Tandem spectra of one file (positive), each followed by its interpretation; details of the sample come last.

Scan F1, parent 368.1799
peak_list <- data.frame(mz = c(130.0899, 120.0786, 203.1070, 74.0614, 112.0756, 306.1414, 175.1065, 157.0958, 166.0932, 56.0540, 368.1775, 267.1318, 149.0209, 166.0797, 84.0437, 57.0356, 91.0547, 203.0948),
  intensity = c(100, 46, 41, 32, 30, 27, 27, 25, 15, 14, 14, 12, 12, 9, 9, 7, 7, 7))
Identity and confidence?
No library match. Formula: undetermined. By mass alone: 91.0547 C7H7+, 84.0437 C4H6NO+. Elutes at 248 s.

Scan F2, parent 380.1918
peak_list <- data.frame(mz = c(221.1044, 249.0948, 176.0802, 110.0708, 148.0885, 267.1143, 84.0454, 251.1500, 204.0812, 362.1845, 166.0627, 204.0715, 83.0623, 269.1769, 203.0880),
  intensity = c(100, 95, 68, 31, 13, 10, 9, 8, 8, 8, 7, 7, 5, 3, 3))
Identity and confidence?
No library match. Formula: undetermined. By mass alone: 110.0708 C5H8N3+, 84.0454 C4H6NO+. Possible markers: 110.0708 (histidine immonium). Elutes at 251 s.

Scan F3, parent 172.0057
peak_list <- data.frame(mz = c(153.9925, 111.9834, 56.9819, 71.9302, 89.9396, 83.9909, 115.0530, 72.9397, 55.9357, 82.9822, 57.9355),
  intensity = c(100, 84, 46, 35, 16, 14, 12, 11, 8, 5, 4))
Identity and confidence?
Ion formula C6H6NO3S+; adduct and structure open. A better scan would help confirm this. Some main peaks are unassigned, so the spectrum may be mixed. Elutes at 251 s.

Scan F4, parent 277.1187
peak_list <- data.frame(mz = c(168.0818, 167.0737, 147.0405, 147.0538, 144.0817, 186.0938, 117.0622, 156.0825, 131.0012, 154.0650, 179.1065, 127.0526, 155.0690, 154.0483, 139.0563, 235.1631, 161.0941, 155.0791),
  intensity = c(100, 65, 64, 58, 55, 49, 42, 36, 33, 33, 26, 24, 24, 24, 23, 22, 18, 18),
  label = c("C12H10N+", "C12H9N+•", "C4H7N2O4+", NA, "C10H10N+", NA, NA, NA, NA, "C11H8N+", "C11H15O2+", NA, NA, NA, NA, NA, NA, NA))
Best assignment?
Best ion formula, uncertain: C14H17N2O4+. Confidence 0.60. Elutes at 254 s.
Chance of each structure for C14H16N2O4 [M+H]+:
2-[4-(1H-indol-3-yl)butanoylamino]oxyacetic acid, O=C(O)CONC(=O)CCCc1c[nH]c2ccccc12: 0.37
not listed: 0.63

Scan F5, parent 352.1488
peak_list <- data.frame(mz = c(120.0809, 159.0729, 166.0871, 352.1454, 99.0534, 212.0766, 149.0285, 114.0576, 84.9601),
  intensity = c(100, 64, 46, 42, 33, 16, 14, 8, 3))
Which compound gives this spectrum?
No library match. Formula: undetermined. By mass alone: 166.0871 C9H12NO2+, 120.0809 C8H10N+. Possible markers: 120.0809 (phenylalanine immonium). Elutes at 255 s.

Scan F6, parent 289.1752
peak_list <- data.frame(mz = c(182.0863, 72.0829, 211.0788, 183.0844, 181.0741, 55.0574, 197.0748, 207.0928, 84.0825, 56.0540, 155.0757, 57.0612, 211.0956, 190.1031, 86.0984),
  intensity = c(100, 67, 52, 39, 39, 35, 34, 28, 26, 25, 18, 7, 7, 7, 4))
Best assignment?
Ion formula C13H25N2O5+; adduct and structure open. A better scan would help confirm this. Some main peaks are unassigned, so the spectrum may be mixed. Elutes at 256 s.

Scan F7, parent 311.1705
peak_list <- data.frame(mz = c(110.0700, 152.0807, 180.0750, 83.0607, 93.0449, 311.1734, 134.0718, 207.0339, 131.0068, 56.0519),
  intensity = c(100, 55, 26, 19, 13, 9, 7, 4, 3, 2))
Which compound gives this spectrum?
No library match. Formula: undetermined. By mass alone: 93.0449 C5H5N2+, 83.0607 C4H7N2+. Elutes at 256 s.

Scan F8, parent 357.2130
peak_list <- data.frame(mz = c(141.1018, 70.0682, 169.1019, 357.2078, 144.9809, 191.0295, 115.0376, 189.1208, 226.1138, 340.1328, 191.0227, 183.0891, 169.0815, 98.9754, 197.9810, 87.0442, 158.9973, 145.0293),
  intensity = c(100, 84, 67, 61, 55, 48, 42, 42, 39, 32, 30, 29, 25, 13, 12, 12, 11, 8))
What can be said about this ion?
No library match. Formula: undetermined. By mass alone: 87.0442 C4H7O2+. Elutes at 256 s.

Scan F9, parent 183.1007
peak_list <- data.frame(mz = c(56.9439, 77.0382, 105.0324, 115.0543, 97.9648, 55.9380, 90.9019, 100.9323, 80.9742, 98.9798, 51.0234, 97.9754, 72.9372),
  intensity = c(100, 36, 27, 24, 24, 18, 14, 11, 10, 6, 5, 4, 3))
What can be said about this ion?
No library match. Formula: undetermined. By mass alone: 77.0382 C6H5+, 51.0234 C4H3+. Elutes at 256 s.

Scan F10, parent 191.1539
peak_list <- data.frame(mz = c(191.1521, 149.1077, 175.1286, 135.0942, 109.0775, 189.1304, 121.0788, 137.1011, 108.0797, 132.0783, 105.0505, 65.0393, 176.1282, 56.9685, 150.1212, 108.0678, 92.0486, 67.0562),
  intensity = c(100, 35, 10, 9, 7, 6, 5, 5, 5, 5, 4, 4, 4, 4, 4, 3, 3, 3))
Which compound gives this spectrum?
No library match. Formula: undetermined. Neutral losses: C3H6 to 149.1077. By mass alone: 149.1077 C9H13N2+, 65.0393 C5H5+. Elutes at 257 s.

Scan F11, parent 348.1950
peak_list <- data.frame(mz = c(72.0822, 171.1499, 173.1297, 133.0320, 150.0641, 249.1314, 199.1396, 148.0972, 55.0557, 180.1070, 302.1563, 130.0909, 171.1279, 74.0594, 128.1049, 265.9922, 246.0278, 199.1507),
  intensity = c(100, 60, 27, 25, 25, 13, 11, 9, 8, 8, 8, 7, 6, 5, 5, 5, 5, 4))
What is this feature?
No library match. Formula: undetermined. By mass alone: 171.1499 C9H19N2O+, 148.0972 C6H14NO3+, 74.0594 C3H8NO+. Elutes at 258 s.

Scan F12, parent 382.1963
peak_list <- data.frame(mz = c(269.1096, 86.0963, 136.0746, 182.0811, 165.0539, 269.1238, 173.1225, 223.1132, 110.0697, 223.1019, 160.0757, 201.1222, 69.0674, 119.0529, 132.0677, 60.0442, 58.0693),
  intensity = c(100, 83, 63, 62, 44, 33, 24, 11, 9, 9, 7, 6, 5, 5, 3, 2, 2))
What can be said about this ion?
Ion formula C18H28N3O6+; adduct and structure open. A better scan would help confirm this. Elutes at 258 s.

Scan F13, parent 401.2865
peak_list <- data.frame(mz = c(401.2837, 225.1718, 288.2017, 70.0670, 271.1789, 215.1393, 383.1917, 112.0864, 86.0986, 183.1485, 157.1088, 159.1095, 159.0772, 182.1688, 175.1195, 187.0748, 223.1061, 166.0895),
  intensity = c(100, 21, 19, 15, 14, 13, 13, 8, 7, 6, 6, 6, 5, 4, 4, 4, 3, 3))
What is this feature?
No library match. Formula: undetermined. By mass alone: 112.0864 C5H10N3+. Elutes at 258 s.

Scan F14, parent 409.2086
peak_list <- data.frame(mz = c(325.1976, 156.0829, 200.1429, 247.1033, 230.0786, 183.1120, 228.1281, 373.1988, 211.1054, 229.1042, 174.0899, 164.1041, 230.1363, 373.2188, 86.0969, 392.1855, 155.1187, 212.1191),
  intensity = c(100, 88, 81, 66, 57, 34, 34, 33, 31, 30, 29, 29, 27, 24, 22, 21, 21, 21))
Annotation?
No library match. Formula: undetermined. By mass alone: 155.1187 C8H15N2O+, 86.0969 C5H12N+. Possible markers: 86.0969 (leucine or isoleucine immonium). Elutes at 258 s.

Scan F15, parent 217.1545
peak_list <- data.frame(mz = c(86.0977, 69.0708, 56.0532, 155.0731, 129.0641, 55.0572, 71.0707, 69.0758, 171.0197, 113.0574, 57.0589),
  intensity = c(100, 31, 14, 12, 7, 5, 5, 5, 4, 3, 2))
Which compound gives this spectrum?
Best ion formula, uncertain: C10H21N2O3+. A better scan would help confirm this. Elutes at 260 s.

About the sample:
Source given for the study: vinegar
Mass spectrometer: Agilent 5977B,  TripleTOF5600
Material: commercial vinegar
Dataset: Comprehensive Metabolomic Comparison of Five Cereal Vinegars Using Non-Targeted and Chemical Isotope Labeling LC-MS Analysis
Keywords: GC-MS, LC-MS
MassIVE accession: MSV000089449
